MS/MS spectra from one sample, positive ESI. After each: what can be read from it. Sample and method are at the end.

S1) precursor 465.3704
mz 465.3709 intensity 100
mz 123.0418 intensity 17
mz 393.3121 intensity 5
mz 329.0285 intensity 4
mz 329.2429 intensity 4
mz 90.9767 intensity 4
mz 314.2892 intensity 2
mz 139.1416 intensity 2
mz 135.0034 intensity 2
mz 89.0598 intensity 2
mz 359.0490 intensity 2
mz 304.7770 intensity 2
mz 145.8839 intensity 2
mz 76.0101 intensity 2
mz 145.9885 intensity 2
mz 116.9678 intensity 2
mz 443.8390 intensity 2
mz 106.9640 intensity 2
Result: Tentative composition C30H50NaO2+. Retention 23.9 min.

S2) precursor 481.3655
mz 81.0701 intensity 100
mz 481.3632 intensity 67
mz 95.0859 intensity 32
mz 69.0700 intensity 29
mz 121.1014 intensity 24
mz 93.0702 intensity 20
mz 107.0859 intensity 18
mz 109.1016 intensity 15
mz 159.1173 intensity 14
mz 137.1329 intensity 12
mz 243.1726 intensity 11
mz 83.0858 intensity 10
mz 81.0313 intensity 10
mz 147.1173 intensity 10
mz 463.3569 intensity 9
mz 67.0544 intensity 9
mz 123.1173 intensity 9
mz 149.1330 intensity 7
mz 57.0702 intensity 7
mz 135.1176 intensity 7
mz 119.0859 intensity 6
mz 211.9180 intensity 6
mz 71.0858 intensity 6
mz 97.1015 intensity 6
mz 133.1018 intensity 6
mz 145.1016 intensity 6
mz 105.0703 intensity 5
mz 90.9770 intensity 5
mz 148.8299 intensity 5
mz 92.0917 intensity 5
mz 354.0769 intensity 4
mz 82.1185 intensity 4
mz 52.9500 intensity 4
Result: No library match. Formula candidates: C32H49O3+ 0.69; C30H50NaO3+ 0.24. Assuming C32H49O3+: fragments: 463.3569 C32H47O2+, 159.1173 C12H15+, 149.1330 C11H17+, 147.1173 C11H15+, 145.1016 C11H13+, 137.1329 C10H17+, 135.1176 C10H15+, 133.1018 C10H13+, 123.1173 C9H15+, 121.1014 C9H13+, 119.0859 C9H11+, 109.1016 C8H13+, 107.0859 C8H11+, 105.0703 C8H9+, 97.1015 C7H13+, 95.0859 C7H11+, 93.0702 C7H9+, 83.0858 C6H11+, 81.0701 C6H9+, 71.0858 C5H11+, 69.0700 C5H9+, 67.0544 C5H7+, 57.0702 C4H9+. Retention 24.0 min.

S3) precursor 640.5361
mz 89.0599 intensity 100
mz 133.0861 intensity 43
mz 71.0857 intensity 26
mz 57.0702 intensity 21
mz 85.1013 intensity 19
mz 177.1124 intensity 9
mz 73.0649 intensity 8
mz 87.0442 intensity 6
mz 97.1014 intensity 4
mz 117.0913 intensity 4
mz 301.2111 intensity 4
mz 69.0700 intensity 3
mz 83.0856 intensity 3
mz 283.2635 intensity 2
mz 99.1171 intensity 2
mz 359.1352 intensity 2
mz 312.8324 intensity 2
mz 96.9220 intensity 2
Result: [M+NH4]+ of C34H70O9; a weak lead is CCCCCCCCCCCCCCCCCCOCCOCCOCCOCCOCCOCCOCCOCCO or something close to it. Retention 24.0 min.
Possible structures for C34H70O9 [M+NH4]+ (probability): CCCCCCCCCCCCCCCCCCOCCOCCOCCOCCOCCOCCOCCOCCO (37%) | other (63%)
Assigned peaks: m/z 57.0702 C4H9+ | m/z 71.0857 C5H11+ | m/z 73.0649 C4H9O+ | m/z 85.1013 C6H13+ | m/z 87.0442 C4H7O2+ | m/z 97.1014 C7H13+

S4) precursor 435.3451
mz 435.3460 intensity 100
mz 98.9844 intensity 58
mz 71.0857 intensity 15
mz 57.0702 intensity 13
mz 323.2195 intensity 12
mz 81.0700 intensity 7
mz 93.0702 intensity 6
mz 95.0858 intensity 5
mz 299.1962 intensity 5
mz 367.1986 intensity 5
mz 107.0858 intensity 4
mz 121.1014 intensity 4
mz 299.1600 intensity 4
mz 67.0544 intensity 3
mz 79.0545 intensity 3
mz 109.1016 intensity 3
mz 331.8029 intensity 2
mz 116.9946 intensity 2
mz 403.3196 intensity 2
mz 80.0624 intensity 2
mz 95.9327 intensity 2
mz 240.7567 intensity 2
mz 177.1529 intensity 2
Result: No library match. Formula candidates: C25H48NaO4+ 0.09. By mass alone: 121.1014 C9H13+, 107.0858 C8H11+, 95.0858 C7H11+, 93.0702 C7H9+, 81.0700 C6H9+, 79.0545 C6H7+, 71.0857 C5H11+, 67.0544 C5H7+, 57.0702 C4H9+. Retention 23.6 min.

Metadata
Acquired on: Q Exactive HF
Extract: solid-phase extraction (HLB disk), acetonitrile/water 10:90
Setting: river, Luxembourg monitoring
Method: LC-HRMS Q Exactive HF, positive mode
Material: river surface water
Dataset: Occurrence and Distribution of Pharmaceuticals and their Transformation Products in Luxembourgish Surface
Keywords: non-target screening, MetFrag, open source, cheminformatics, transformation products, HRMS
